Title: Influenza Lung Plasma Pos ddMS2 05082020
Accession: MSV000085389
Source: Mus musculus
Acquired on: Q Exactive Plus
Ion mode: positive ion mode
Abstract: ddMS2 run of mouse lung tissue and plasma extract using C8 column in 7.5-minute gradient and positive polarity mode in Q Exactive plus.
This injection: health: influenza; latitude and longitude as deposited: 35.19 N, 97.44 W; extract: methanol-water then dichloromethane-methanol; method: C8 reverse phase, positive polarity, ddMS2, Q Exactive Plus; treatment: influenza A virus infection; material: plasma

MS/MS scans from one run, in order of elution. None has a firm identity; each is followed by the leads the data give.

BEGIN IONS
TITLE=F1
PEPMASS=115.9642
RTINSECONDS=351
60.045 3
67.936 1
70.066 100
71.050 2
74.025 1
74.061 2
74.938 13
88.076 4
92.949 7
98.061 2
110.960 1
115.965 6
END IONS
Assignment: Probably not a sample metabolite as such: nickel adduct ion, NiC2H4NO+. A better scan would help confirm this.

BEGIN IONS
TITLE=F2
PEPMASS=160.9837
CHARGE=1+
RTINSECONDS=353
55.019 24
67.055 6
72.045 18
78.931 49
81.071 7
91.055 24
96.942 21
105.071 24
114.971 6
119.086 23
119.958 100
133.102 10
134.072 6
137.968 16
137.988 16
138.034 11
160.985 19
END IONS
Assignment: Reads as inorganic or metal-containing ion. A better scan would help confirm this.

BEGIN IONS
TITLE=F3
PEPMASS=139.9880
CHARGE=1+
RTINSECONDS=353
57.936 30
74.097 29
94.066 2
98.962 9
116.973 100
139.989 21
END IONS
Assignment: Reads as inorganic or metal-containing ion.
